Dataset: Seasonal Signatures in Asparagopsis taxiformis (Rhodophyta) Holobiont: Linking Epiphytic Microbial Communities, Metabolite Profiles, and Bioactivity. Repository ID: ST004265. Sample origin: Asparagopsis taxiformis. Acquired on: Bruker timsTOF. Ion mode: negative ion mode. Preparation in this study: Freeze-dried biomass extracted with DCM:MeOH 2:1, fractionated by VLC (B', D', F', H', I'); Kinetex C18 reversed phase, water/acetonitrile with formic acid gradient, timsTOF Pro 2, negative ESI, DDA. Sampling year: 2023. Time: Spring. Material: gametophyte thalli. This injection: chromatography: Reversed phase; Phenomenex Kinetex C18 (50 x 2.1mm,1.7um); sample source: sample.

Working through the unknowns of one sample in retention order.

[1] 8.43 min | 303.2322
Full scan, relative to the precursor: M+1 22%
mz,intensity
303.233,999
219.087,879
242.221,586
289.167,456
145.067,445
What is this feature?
Best ion formula, uncertain: C20H31O2-. Some main peaks are unassigned, so the spectrum may be mixed.

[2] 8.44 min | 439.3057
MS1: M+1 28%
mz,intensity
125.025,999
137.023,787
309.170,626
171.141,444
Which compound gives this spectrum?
Best ion formula, uncertain: C25H43O6-. A better scan would help confirm this.

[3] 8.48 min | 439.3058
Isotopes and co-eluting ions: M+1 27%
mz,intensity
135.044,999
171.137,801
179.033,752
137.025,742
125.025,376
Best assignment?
Best ion formula, uncertain: C25H43O6-. A better scan would help confirm this.

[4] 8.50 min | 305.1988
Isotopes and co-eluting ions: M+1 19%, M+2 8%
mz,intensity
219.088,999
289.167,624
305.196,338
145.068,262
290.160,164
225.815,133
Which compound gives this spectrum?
Best ion formula, uncertain: C15H29O6-. A better scan would help confirm this. (p = 0.79).
Peak assignments: 219.088 = C9H15O6- loss of C6H14; 289.167 = C14H25O6- loss of CH4; 305.196 = precursor

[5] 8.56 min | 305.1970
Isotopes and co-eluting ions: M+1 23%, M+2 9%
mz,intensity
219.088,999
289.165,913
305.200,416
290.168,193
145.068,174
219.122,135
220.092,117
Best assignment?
Best ion formula, uncertain: C15H29O6-. A better scan would help confirm this. (p = 0.79).
Peak assignments: 219.088 = C9H15O6- loss of C6H14; 289.165 = C14H25O6- loss of CH4; 305.200 = precursor

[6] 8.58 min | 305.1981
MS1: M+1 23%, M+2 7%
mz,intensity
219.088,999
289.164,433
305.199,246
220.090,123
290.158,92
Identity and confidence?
Best ion formula, uncertain: C15H29O6-. A better scan would help confirm this. (p = 0.79).
Peak assignments: 219.088 = C9H15O6- loss of C6H14; 305.199 = precursor

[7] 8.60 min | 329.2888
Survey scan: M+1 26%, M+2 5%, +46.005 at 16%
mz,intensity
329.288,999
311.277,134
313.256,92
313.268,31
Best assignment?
Best ion formula, uncertain: C20H41OS-. (p = 0.80).
Peak assignments: 311.277 = C20H39S- loss of H2O; 313.256 = C19H37OS- loss of CH4; 329.288 = precursor

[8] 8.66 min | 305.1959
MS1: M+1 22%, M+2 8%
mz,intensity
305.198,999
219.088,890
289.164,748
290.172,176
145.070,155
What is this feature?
Best ion formula, uncertain: C15H29O6-. A better scan would help confirm this.

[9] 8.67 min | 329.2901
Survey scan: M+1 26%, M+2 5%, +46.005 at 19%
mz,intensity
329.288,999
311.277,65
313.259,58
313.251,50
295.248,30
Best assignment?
Best ion formula, uncertain: C20H41OS-. A better scan would help confirm this.

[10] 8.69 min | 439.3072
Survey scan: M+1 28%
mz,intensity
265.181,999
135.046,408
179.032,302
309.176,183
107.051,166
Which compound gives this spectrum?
Tentatively 2,3-bis(octoxycarbonyl)cyclohexane-1-carboxylic acid, CCCCCCCCOC(=O)C1CCCC(C(=O)O)C1C(=O)OCCCCCCCC or a related isomer (C25H44O6, [M-H]-). A better scan would help confirm this. (p = 0.50).
Ranked candidates for C25H44O6 [M-H]-: CC(C)CCCCCOC(=O)C1CCCC(C(=O)O)C1C(=O)OCCCCCC(C)C, p=0.13; 2,3-bis(octoxycarbonyl)cyclohexane-1-carboxylic acid, CCCCCCCCOC(=O)C1CCCC(C(=O)O)C1C(=O)OCCCCCCCC, p=0.05; 2,3-bis(2-ethylhexoxycarbonyl)cyclohexane-1-carboxylic acid, CCCCC(CC)COC(=O)C1CCCC(C(=O)O)C1C(=O)OCC(CC)CCCC, p=0.04; 3,4-bis(octoxycarbonyl)cyclohexane-1-carboxylic acid, CCCCCCCCOC(=O)C1CCC(C(=O)O)CC1C(=O)OCCCCCCCC, p=0.03; CC(C)CCCCCOC(=O)C1CCC(C(=O)O)CC1C(=O)OCCCCCC(C)C, p=0.03; other, p=0.72
Peak assignments: 107.051 = C7H7O-; 265.181 = C16H25O3- loss of C9H18O3

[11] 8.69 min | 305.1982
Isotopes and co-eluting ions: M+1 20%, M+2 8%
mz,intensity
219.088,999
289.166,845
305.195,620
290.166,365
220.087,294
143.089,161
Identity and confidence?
Best ion formula, uncertain: C15H29O6-. A better scan would help confirm this. (p = 0.79).
Peak assignments: 219.088 = C9H15O6- loss of C6H14; 289.166 = C14H25O6- loss of CH4; 305.195 = precursor

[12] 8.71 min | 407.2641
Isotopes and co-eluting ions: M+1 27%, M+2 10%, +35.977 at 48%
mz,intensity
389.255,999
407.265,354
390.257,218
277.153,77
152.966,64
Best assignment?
Best ion formula, uncertain: C20H39O8-. A better scan would help confirm this. (p = 0.79).
Peak assignments: 389.255 = C20H37O7- loss of H2O; 407.265 = precursor

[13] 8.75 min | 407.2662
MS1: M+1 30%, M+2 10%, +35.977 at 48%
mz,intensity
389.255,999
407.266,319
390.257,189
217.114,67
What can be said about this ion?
Best ion formula, uncertain: C20H39O8-. A better scan would help confirm this. (p = 0.82).
Peak assignments: 389.255 = C20H37O7- loss of H2O; 407.266 = precursor

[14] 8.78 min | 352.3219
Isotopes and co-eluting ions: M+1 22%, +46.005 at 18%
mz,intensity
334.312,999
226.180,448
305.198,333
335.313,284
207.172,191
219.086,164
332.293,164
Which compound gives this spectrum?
Ion formula C22H42NO2-; adduct and structure open. A better scan would help confirm this.

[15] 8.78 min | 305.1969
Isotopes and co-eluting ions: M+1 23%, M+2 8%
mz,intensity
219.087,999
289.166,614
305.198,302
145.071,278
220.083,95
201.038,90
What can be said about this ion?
Best ion formula, uncertain: C15H29O6-. A better scan would help confirm this. (p = 0.79).
Peak assignments: 219.087 = C9H15O6- loss of C6H14; 289.166 = C14H25O6- loss of CH4; 305.198 = precursor

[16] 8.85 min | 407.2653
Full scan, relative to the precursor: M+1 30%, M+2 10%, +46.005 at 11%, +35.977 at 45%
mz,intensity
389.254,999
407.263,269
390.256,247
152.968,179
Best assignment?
Best ion formula, uncertain: C20H39O8-. A better scan would help confirm this. (p = 0.79).
Peak assignments: 152.968 = C2HO8-; 389.254 = C20H37O7- loss of H2O; 407.263 = precursor

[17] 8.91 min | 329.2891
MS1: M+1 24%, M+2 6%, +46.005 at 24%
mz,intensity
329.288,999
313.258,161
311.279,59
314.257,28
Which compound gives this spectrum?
Best ion formula, uncertain: C20H41OS-. A better scan would help confirm this. (p = 0.79).
Peak assignments: 311.279 = C20H39S- loss of H2O; 313.258 = C19H37OS- loss of CH4; 329.288 = precursor

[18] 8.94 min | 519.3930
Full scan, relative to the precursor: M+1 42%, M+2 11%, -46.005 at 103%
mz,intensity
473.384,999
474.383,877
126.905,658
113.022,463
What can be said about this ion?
Best ion formula, uncertain: C28H55O8-. Some main peaks are unassigned, so the spectrum may be mixed.

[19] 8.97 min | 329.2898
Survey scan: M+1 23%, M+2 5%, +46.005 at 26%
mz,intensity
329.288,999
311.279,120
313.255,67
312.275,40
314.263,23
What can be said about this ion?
Best ion formula, uncertain: C20H41OS-. A better scan would help confirm this.

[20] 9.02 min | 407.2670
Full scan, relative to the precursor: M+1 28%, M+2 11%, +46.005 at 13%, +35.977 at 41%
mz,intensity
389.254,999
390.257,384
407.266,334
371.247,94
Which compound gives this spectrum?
Ion formula C20H39O8-; adduct and structure open. A better scan would help confirm this. (p = 0.91).
Peak assignments: 389.254 = C20H37O7- loss of H2O; 407.266 = precursor

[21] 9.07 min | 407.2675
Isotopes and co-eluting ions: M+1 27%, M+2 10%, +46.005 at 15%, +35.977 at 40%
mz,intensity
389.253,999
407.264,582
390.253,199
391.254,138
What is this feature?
Ion formula C20H39O8-; adduct and structure open. A better scan would help confirm this. (p = 0.90).
Peak assignments: 389.253 = C20H37O7- loss of H2O; 407.264 = precursor

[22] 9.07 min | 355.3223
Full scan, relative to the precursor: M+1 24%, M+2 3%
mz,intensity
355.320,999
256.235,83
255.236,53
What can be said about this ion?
Ion formula C22H43O3-; adduct and structure open. A better scan would help confirm this.
